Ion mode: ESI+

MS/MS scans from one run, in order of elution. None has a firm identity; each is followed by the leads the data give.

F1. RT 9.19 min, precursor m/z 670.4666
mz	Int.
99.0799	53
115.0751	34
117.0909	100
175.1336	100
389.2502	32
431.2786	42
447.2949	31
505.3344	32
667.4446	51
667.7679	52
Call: Low-mass fragments fit 117.0909 C6H13O2+, 115.0751 C6H11O2+.

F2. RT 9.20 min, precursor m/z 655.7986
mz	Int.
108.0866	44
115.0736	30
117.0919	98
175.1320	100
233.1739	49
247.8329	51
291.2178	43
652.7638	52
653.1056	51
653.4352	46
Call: No annotation.

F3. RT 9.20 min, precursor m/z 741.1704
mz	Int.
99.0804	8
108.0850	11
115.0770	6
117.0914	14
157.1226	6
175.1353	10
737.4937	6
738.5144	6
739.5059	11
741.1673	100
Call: Low-mass fragments fit 157.1226 C9H17O2+, 117.0914 C6H13O2+, 99.0804 C6H11O+.

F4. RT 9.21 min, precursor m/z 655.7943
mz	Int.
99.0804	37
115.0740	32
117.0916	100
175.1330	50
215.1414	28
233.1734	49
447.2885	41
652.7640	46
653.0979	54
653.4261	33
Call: Low-mass fragments fit 99.0804 C6H11O+.

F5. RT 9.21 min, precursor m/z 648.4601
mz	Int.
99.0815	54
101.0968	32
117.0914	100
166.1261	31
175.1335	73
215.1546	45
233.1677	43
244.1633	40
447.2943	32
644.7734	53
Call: Best ion formula, uncertain: C34H67NO8P+.

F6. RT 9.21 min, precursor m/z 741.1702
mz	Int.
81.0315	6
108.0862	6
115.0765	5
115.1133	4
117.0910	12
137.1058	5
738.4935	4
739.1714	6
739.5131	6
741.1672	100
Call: Low-mass fragments fit 117.0910 C6H13O2+.

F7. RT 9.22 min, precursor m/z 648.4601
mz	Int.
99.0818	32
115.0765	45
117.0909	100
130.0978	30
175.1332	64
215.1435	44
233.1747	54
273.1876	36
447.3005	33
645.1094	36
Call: Low-mass fragments fit 117.0909 C6H13O2+.

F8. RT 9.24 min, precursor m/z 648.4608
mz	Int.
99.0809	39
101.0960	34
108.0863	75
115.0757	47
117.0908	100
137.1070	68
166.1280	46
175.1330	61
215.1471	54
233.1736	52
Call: Low-mass fragments fit 137.1070 C8H13N2+, 117.0908 C6H13O2+, 115.0757 C6H11O2+, 101.0960 C6H13O+, 99.0809 C6H11O+.
